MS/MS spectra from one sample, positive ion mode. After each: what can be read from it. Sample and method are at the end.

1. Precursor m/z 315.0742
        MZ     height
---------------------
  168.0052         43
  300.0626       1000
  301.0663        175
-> Reads as metal adduct ion. tR 721 s.

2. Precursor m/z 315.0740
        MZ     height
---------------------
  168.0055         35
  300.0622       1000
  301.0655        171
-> Reads as metal adduct ion. tR 722 s.

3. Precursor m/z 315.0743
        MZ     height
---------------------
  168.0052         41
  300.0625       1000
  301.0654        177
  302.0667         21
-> Reads as metal adduct ion. tR 723 s.

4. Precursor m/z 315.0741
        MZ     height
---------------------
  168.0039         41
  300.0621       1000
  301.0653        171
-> Reads as metal adduct ion. tR 724 s.

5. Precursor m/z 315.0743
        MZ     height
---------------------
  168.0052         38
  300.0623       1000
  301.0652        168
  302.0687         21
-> Reads as metal adduct ion. tR 726 s.

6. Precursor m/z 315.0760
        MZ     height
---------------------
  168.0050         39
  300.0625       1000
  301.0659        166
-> Reads as metal adduct ion. tR 726 s.

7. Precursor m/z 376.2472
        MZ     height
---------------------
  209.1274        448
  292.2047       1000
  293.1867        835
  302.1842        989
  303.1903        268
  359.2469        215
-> Tentative composition C22H34NO4+. This scan alone may not settle the call. tR 767 s.

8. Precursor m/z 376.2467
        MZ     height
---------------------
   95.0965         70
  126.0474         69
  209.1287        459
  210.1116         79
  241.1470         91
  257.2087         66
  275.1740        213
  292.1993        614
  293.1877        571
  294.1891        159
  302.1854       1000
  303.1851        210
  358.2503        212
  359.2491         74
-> Tentative composition C22H34NO4+. This scan alone may not settle the call. tR 768 s.

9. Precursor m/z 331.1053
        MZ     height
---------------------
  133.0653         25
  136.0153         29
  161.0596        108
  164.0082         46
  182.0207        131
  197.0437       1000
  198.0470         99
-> Reads as metal adduct ion. tR 801 s.

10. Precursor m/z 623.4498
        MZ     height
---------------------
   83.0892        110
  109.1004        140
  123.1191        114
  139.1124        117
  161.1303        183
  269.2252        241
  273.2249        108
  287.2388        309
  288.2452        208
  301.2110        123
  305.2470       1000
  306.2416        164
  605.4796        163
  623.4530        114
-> Peaks explained: 305.2470 C20H33O2+, 287.2388 C20H31O+. Tentative composition C36H63O8+. tR 1135 s.

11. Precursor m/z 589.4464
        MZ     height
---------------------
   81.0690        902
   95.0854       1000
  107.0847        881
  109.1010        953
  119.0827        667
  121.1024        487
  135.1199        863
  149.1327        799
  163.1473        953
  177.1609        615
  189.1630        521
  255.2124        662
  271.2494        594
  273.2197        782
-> Tentative composition C36H61O6+. tR 1260 s.

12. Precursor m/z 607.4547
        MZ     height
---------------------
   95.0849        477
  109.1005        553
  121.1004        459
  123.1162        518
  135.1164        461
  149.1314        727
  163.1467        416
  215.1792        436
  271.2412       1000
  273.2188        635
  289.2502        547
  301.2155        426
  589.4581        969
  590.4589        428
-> Tentative composition C36H63O7+. This ion alone may not settle the call. tR 1262 s.

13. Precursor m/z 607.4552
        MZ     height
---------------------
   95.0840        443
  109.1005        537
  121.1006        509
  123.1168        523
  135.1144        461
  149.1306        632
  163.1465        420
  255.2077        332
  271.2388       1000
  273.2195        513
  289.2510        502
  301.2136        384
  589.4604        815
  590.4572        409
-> Tentative composition C36H63O7+. This ion alone may not settle the call. tR 1264 s.

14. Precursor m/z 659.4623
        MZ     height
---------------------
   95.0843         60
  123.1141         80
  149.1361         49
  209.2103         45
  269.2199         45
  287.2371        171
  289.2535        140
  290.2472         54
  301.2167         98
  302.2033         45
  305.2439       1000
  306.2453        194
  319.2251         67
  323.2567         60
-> Peaks explained: 305.2439 C20H33O2+, 287.2371 C20H31O+. A weak lead: PA 33:2, C36H67O8P, [M+H]+. tR 1274 s.

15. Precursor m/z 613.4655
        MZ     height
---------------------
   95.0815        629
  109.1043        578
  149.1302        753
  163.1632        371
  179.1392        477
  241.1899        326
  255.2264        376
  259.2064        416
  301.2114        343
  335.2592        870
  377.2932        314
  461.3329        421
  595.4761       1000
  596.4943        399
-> Tentative composition C35H65O8+. This scan alone may not settle the call. tR 1407 s.

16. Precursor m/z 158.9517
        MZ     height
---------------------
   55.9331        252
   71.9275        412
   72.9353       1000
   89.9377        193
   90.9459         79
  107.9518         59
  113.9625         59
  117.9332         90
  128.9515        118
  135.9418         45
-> Reads as inorganic or metal-containing ion. tR 1665 s.

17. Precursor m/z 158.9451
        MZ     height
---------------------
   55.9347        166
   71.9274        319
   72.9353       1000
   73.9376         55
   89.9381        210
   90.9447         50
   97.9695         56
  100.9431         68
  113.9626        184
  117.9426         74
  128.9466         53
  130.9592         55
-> Reads as inorganic or metal-containing ion. tR 1667 s.

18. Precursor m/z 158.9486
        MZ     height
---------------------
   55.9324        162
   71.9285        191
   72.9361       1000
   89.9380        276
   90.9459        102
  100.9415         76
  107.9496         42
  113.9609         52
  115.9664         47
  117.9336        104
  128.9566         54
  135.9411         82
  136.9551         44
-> Reads as inorganic or metal-containing ion. tR 1670 s.

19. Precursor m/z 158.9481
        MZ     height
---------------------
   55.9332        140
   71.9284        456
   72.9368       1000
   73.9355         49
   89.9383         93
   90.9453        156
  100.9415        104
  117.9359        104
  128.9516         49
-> Reads as inorganic or metal-containing ion. tR 1675 s.

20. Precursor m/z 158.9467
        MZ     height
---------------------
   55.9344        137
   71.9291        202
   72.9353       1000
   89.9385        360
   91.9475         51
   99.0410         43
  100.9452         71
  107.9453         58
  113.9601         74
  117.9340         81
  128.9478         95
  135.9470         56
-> Reads as inorganic or metal-containing ion. tR 1678 s.

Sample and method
Organism: Eremophila platythamnos
Mass spectrometer: micrOTOF-Q II
Preparation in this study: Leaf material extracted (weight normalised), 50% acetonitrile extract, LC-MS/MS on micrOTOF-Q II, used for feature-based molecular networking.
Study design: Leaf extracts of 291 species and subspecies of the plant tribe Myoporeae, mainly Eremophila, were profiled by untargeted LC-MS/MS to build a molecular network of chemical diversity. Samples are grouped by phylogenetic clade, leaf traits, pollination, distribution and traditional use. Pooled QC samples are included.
Phylogenetic clade: h
Material: leaf extract
Setting: eremean
Project: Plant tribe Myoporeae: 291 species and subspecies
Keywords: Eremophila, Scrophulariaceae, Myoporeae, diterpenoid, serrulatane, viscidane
